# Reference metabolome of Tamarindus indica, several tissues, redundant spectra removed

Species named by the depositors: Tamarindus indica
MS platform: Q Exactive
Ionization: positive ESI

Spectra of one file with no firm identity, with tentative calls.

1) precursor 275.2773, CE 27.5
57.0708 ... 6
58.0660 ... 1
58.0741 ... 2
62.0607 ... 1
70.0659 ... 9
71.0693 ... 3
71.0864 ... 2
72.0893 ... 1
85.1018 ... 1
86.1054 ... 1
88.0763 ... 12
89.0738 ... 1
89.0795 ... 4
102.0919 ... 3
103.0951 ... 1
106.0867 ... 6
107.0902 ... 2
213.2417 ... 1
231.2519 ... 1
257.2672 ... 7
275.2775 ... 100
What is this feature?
Precursor loses H2O to 257.2672. Formula: undetermined. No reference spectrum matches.

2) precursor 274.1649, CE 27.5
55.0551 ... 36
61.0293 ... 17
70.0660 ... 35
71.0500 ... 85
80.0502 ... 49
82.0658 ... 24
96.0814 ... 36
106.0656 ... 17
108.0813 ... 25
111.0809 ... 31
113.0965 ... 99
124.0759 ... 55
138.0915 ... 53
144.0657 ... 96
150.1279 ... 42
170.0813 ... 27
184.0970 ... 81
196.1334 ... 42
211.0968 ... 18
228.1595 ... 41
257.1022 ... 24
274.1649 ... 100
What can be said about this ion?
Ion C13H24NO5+, likely [M+H]+ of C13H23NO5; structure open. (p = 0.87).
Fragment ions: 274.1649 = C13H24NO5+ precursor; 228.1595 = C12H22NO3+ (loss of CH2O2); 211.0968 = C11H15O4+ (loss of C2H9NO); 196.1334 = C11H18NO2+ (loss of C2H6O3); 184.0970 = C9H14NO3+ (loss of C4H10O2); 170.0813 = C8H12NO3+; 150.1279 = C10H16N+; 144.0657 = C6H10NO3+; 138.0915 = C8H12NO+; 124.0759 = C7H10NO+; 113.0965 = C7H13O+; 111.0809 = C7H11O+; 108.0813 = C7H10N+; 106.0656 = C7H8N+; 96.0814 = C6H10N+; 82.0658 = C5H8N+; 80.0502 = C5H6N+; 71.0500 = C4H7O+; 70.0660 = C4H8N+; 61.0293 = C2H5O2+; 55.0551 = C4H7+

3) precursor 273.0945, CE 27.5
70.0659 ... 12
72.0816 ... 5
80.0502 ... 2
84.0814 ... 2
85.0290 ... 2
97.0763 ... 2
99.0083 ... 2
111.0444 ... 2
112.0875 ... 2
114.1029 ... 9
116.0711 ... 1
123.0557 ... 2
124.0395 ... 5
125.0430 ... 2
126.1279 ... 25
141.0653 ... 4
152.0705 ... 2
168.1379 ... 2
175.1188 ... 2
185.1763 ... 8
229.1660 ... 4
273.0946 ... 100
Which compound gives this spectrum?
Fragments with one fitting formula: 152.0705 C8H10NO2+, 124.0395 C6H6NO2+, 123.0557 C6H7N2O+, 116.0711 C5H10NO2+, 114.1029 C5H12N3+, 112.0875 C5H10N3+, 111.0444 C6H7O2+, 97.0763 C5H9N2+. Formula: undetermined. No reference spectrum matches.

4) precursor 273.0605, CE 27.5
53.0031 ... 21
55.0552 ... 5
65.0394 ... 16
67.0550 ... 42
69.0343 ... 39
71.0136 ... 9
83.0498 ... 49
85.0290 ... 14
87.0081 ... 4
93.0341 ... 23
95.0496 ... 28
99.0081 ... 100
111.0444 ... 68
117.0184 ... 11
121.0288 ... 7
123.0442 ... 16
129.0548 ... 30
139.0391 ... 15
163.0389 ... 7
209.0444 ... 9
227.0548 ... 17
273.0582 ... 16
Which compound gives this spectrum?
Ion C11H13O8+, likely [M+H]+ of C11H12O8; structure open. (p = 0.85).
Fragment ions: 273.0582 = C11H13O8+ precursor; 227.0548 = C10H11O6+ (loss of CH2O2); 209.0444 = C10H9O5+ (loss of CH2O2 + H2O); 163.0389 = C9H7O3+; 139.0391 = C7H7O3+; 129.0548 = C6H9O3+; 123.0442 = C7H7O2+; 121.0288 = C7H5O2+; 117.0184 = C4H5O4+; 111.0444 = C6H7O2+; 99.0081 = C4H3O3+; 95.0496 = C6H7O+; 93.0341 = C6H5O+; 87.0081 = C3H3O3+; 85.0290 = C4H5O2+; 83.0498 = C5H7O+; 71.0136 = C3H3O2+; 69.0343 = C4H5O+; 67.0550 = C5H7+; 65.0394 = C5H5+; 55.0552 = C4H7+; 53.0031 = C3HO+

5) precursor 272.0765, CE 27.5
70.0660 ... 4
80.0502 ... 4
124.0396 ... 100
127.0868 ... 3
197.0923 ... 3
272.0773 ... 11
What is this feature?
Ion C11H14NO7+, likely [M+H]+ of C11H13NO7; structure open. (p = 0.74).
Fragment ions: 272.0773 = C11H14NO7+ precursor; 124.0396 = C6H6NO2+

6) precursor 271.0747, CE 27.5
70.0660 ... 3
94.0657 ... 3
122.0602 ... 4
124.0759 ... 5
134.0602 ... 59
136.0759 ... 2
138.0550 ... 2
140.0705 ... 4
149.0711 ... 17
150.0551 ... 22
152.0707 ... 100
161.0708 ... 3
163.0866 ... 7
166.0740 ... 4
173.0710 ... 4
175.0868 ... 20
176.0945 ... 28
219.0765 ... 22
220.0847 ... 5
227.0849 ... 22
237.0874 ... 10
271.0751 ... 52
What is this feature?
[M+H]+ of C11H14N2O4S; best candidate, uncertain: Cc1ncc(CO)c(C2NC(C(=O)O)CS2)c1O. Class: Carboxylic acids and derivatives. (p = 0.56).
Structure candidates for C11H14N2O4S [M+H]+, most likely first: Cc1ncc(CO)c(C2NC(C(=O)O)CS2)c1O, p=0.56; Cc1ncc(CO)c(C=NC(CS)C(=O)O)c1O (in silico), p=0.07; none of these, p=0.37
Fragment ions: 271.0751 = C11H15N2O4S+ precursor; 237.0874 = C11H13N2O4+ (loss of H2S); 227.0849 = C10H15N2O2S+ (loss of CO2); 219.0765 = C11H11N2O3+ (loss of H4OS); 176.0945 = C10H12N2O+•; 175.0868 = C10H11N2O+ (loss of CH4O3S); 173.0710 = C10H9N2O+ (loss of CH6O3S); 163.0866 = C9H11N2O+; 152.0707 = C8H10NO2+; 150.0551 = C8H8NO2+; 149.0711 = C8H9N2O+; 140.0705 = C7H10NO2+; 134.0602 = C8H8NO+; 124.0759 = C7H10NO+

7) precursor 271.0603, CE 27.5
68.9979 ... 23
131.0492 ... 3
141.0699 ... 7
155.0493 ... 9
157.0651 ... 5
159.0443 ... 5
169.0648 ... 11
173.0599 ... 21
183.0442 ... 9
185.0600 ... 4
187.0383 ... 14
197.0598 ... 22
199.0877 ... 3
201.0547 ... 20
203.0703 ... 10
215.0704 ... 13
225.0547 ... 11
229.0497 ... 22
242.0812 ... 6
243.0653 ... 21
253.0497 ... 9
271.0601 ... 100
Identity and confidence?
Precursor loses CO to 243.0653, C2H2O to 229.0497, CH2O2 to 225.0547, C2H2O3 to 197.0598. Fragments with one fitting formula: 141.0699 C11H9+. Formula: undetermined. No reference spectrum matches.

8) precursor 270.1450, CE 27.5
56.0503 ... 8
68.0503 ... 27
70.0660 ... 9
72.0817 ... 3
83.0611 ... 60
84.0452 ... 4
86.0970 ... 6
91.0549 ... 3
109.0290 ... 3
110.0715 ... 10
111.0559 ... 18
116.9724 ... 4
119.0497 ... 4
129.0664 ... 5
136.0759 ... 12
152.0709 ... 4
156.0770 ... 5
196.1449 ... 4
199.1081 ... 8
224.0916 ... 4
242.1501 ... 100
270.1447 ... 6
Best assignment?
Ion C12H20N3O4+, likely [M+H]+ of C12H19N3O4; structure open. (p = 0.81).
Fragment ions: 270.1447 = C12H20N3O4+ precursor; 242.1501 = C11H20N3O3+ (loss of CO); 199.1081 = C9H15N2O3+ (loss of C3H5NO); 196.1449 = C10H18N3O+ (loss of C2H2O3); 156.0770 = C6H10N3O2+; 136.0759 = C8H10NO+; 129.0664 = C5H9N2O2+; 119.0497 = C8H7O+; 111.0559 = C5H7N2O+; 110.0715 = C5H8N3+; 86.0970 = C5H12N+; 83.0611 = C4H7N2+; 70.0660 = C4H8N+; 68.0503 = C4H6N+; 56.0503 = C3H6N+

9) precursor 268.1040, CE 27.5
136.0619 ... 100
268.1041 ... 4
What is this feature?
[M+H]+ of C10H13N5O4, probably Adenosine, Nc1ncnc2c1ncn2C1OC(CO)C(O)C1O. (p = 0.84).
Structure candidates for C10H13N5O4 [M+H]+, most likely first: Adenosine, Nc1ncnc2c1ncn2C1OC(CO)C(O)C1O, p=0.84; none of these, p=0.16
Fragment ions: 268.1041 = C10H14N5O4+ precursor; 136.0619 = C5H6N5+ protonated adenine

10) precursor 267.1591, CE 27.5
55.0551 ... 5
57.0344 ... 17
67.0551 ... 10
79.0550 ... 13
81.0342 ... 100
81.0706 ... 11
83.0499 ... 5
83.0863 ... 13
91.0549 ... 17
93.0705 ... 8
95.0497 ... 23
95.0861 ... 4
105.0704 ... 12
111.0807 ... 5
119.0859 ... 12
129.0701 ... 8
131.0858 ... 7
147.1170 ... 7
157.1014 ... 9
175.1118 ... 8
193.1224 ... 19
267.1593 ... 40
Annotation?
Ion C15H23O4+, likely [M+H]+ of C15H22O4; structure open. (p = 0.75).
Structure candidates for C15H22O4 [M+H]+, most likely first: O=C(CCCCCCCc1ccco1)OCC1CO1 (in silico), p=0.14; none of these, p=0.86
Fragment ions: 267.1593 = C15H23O4+ precursor; 193.1224 = C12H17O2+ (loss of C3H6O2); 175.1118 = C12H15O+ (loss of C3H8O3); 157.1014 = C12H13+; 147.1170 = C11H15+; 131.0858 = C10H11+; 129.0701 = C10H9+; 119.0859 = C9H11+; 111.0807 = C7H11O+; 105.0704 = C8H9+; 95.0861 = C7H11+; 95.0497 = C6H7O+; 93.0705 = C7H9+; 91.0549 = C7H7+; 83.0863 = C6H11+; 83.0499 = C5H7O+; 81.0706 = C6H9+; 81.0342 = C5H5O+; 79.0550 = C6H7+; 67.0551 = C5H7+; 57.0344 = C3H5O+; 55.0551 = C4H7+

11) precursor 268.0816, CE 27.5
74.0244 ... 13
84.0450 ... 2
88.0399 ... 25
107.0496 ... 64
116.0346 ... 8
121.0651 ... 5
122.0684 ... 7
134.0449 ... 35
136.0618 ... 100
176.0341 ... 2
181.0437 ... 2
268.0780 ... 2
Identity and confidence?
Ion C12H14NO6+, likely [M+H]+ of C12H13NO6; structure open. (p = 0.96).
Structure candidates for C12H13NO6 [M+H]+, most likely first: 2-[[2-(4-hydroxyphenyl)acetyl]amino]butanedioic acid, O=C(O)CC(NC(=O)Cc1ccc(O)cc1)C(=O)O (in silico), p=0.21; none of these, p=0.79
Fragment ions: 134.0449 = C4H8NO4+; 121.0651 = C8H9O+; 116.0346 = C4H6NO3+; 107.0496 = C7H7O+; 88.0399 = C3H6NO2+; 74.0244 = C2H4NO2+

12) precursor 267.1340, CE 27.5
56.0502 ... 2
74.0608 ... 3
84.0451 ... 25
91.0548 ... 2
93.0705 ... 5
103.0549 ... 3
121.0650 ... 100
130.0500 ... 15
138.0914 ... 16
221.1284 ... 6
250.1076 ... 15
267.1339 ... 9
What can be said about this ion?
[M+H]+ of C13H18N2O4, probably gamma-glutamyltyramine, NC(CCC(=O)NCCc1ccc(O)cc1)C(=O)O. (p = 0.71).
Structure candidates for C13H18N2O4 [M+H]+, most likely first: gamma-glutamyltyramine, NC(CCC(=O)NCCc1ccc(O)cc1)C(=O)O, p=0.71; NC(=O)CCC(NCCc1ccc(O)cc1)C(=O)O, p=0.03; none of these, p=0.26
Fragment ions: 267.1339 = C13H19N2O4+ precursor; 250.1076 = C13H16NO4+ (loss of NH3); 221.1284 = C12H17N2O2+ (loss of CH2O2); 138.0914 = C8H12NO+; 130.0500 = C5H8NO3+; 121.0650 = C8H9O+; 93.0705 = C7H9+; 84.0451 = C4H6NO+

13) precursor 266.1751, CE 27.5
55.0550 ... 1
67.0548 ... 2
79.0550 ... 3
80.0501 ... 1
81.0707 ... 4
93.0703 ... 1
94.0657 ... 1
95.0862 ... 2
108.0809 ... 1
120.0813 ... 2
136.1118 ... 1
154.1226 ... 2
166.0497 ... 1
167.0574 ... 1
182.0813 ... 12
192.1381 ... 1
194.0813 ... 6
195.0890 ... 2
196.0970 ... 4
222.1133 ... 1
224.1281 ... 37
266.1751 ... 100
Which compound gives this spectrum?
Ion C15H24NO3+, likely [M+H]+ of C15H23NO3; structure open. (p = 0.85).
Fragment ions: 266.1751 = C15H24NO3+ precursor; 224.1281 = C12H18NO3+ (loss of C3H6); 196.0970 = C10H14NO3+ (loss of C5H10); 194.0813 = C10H12NO3+ (loss of C5H12); 182.0813 = C9H12NO3+ (loss of C6H12); 154.1226 = C9H16NO+; 136.1118 = C9H14N+; 120.0813 = C8H10N+; 95.0862 = C7H11+; 81.0707 = C6H9+; 79.0550 = C6H7+; 67.0548 = C5H7+

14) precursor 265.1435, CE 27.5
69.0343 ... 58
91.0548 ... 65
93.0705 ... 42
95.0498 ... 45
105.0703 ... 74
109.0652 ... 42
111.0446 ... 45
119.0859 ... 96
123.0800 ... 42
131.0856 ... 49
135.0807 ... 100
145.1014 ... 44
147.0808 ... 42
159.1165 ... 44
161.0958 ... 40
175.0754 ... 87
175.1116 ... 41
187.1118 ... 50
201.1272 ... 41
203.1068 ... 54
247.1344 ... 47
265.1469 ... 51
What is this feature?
Precursor loses H2O to 247.1344, CH2O2 + H2O to 201.1272, C6H10O4 to 119.0859. Fragments with one fitting formula: 145.1014 C11H13+, 135.0807 C9H11O+, 131.0856 C10H11+, 119.0859 C9H11+, 111.0446 C6H7O2+, 109.0652 C7H9O+, 105.0703 C8H9+. Formula: undetermined. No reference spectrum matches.

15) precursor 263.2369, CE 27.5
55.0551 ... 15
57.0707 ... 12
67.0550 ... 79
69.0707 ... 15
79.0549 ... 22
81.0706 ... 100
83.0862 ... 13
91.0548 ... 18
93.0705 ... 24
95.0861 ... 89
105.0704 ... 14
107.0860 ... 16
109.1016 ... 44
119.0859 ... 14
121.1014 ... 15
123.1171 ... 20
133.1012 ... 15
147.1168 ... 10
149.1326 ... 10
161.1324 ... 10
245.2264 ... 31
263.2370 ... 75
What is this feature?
Composition C18H31O+; not identified further. Class: Fatty Acyls. (p = 1.00).
Fragment ions: 263.2370 = C18H31O+ precursor; 245.2264 = C18H29+ (loss of H2O); 161.1324 = C12H17+; 149.1326 = C11H17+; 147.1168 = C11H15+; 133.1012 = C10H13+; 123.1171 = C9H15+; 121.1014 = C9H13+; 119.0859 = C9H11+; 109.1016 = C8H13+; 107.0860 = C8H11+; 105.0704 = C8H9+; 95.0861 = C7H11+; 93.0705 = C7H9+; 91.0548 = C7H7+; 83.0862 = C6H11+; 81.0706 = C6H9+; 79.0549 = C6H7+; 69.0707 = C5H9+; 67.0550 = C5H7+; 57.0707 = C4H9+; 55.0551 = C4H7+

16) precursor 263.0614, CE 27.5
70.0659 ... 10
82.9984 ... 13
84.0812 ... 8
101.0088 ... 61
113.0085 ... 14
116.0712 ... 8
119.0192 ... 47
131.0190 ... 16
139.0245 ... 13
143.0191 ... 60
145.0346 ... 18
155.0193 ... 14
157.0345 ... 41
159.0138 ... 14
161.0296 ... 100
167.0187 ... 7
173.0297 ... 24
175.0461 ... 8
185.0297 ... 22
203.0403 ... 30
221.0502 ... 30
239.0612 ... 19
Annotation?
Precursor loses C2H2O to 221.0502, C2H4O2 to 203.0403, C5H8O4 to 131.0190, C6H10O5 to 101.0088. Formula: undetermined. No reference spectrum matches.

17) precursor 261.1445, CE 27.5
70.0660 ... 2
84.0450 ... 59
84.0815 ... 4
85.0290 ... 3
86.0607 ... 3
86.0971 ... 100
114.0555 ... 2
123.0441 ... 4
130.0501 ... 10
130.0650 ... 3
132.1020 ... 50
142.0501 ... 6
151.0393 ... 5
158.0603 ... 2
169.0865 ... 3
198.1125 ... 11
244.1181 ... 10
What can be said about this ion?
Tentatively gamma-Glutamylleucine, CC(C)CC(NC(=O)CCC(N)C(=O)O)C(=O)O or a related isomer (C11H20N2O5, [M+H]+). (p = 0.57).
Structure candidates for C11H20N2O5 [M+H]+, most likely first: gamma-Glutamylleucine, CC(C)CC(NC(=O)CCC(N)C(=O)O)C(=O)O, p=0.57; gamma-Glu-Ile, CCC(C)C(NC(=O)CCC(N)C(=O)O)C(=O)O, p=0.15; 2-[[(4S)-4-amino-4-carboxybutanoyl]amino]hexanoic acid, CCCCC(NC(=O)CCC(N)C(=O)O)C(=O)O, p=0.08; none of these, p=0.20
Fragment ions: 244.1181 = C11H18NO5+ (loss of NH3); 198.1125 = C10H16NO3+ (loss of CH5NO2); 151.0393 = C8H7O3+; 142.0501 = C6H8NO3+; 132.1020 = C6H14NO2+; 130.0501 = C5H8NO3+; 123.0441 = C7H7O2+; 86.0971 = C5H12N+; 84.0450 = C4H6NO+

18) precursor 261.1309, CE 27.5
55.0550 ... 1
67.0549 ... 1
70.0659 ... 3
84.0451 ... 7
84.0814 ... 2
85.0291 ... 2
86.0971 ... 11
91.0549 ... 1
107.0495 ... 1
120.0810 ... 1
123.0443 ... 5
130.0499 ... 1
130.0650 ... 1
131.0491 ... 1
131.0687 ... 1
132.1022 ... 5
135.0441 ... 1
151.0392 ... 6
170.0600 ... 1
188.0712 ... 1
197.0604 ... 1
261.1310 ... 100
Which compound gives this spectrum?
Fragments with one fitting formula: 132.1022 C6H14NO2+, 131.0491 C9H7O+, 120.0810 C8H10N+, 107.0495 C7H7O+. Formula: undetermined. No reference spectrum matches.

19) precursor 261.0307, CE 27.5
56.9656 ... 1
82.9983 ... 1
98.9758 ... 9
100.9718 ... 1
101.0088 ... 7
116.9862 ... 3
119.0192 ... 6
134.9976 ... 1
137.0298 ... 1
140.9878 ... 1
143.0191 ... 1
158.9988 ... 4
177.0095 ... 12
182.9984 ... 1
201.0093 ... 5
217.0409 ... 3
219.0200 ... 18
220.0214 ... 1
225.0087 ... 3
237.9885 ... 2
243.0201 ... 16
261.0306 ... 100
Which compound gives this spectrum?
Precursor loses H2O to 243.0201, 2 H2O to 225.0087, C2H2O to 219.0200, C2H4O2 to 201.0093. Tentative formulas, best first: C10H10N2NaO3S+ (63% of fragment height). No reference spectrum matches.

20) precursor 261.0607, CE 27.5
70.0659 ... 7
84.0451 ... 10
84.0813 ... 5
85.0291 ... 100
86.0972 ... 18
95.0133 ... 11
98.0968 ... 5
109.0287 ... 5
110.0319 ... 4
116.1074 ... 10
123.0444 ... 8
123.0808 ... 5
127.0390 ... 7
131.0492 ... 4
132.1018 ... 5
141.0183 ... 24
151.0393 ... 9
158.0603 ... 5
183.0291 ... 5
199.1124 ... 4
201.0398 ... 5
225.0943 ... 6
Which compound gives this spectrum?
Precursor loses C6H8O6 to 85.0291. Fragments with one fitting formula: 141.0183 C6H5O4+, 127.0390 C6H7O3+, 123.0444 C7H7O2+, 109.0287 C6H5O2+, 95.0133 C5H3O2+. Formula: undetermined. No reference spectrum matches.

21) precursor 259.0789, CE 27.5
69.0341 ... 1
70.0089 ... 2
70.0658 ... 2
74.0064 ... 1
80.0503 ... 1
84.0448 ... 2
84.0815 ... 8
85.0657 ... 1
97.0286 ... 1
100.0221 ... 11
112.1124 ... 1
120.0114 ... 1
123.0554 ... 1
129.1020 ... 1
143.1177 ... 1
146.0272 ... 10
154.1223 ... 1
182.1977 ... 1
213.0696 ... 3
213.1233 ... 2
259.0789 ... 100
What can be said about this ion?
Fragments with one fitting formula: 123.0554 C6H7N2O+, 97.0286 C5H5O2+, 84.0448 C4H6NO+. Possible markers: 84.0448 (glutamate or glutamine fragment). Formula: undetermined. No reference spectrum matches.

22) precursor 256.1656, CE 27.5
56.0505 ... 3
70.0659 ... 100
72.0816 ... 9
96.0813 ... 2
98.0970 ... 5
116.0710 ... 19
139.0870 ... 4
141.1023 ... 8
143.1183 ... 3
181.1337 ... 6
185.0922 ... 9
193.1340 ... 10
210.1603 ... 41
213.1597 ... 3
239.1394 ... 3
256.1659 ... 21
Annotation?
Ion C12H22N3O3+, likely [M+H]+ of C12H21N3O3; structure open. (p = 0.75).
Fragment ions: 256.1659 = C12H22N3O3+ precursor; 210.1603 = C11H20N3O+ (loss of CH2O2); 193.1340 = C11H17N2O+ (loss of CH5NO2); 185.0922 = C8H13N2O3+ (loss of C4H9N); 181.1337 = C10H17N2O+ (loss of C2H5NO2); 141.1023 = C7H13N2O+; 116.0710 = C5H10NO2+; 98.0970 = C6H12N+; 72.0816 = C4H10N+; 70.0659 = C4H8N+
